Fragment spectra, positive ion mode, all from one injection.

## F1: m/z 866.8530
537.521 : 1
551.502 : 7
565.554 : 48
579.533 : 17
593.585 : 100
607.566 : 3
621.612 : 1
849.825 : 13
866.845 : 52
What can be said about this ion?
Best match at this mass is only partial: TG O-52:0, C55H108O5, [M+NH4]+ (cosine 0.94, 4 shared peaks). Retention time: 11.4 min.

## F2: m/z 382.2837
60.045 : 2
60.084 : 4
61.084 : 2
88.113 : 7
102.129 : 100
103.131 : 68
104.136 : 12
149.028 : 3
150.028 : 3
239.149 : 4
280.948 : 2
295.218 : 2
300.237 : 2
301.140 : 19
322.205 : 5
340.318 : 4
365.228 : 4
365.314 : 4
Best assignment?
By mass alone: 102.129 C6H16N+, 88.113 C5H14N+. Retention time: 11.6 min.

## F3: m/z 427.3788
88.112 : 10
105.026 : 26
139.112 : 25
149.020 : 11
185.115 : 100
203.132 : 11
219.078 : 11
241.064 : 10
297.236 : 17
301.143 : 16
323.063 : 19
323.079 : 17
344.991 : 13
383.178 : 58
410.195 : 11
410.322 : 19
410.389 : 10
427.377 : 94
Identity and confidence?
By mass alone: 88.112 C5H14N+. Retention time: 12.0 min.

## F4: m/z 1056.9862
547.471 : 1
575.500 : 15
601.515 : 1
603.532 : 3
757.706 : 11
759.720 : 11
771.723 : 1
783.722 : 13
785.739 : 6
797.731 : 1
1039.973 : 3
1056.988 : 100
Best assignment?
The ion is C68H130NO6+. Likely class: Glycerolipids. Confidence 0.98. Retention time: 12.0 min.
Assigned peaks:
m/z 1056.988 C68H130NO6+ (precursor)
m/z 785.739 C52H97O4+
m/z 783.722 C52H95O4+
m/z 759.720 C50H95O4+
m/z 757.706 C50H93O4+

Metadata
Run type: pooled QC
Method: QTOF positive mode
Title: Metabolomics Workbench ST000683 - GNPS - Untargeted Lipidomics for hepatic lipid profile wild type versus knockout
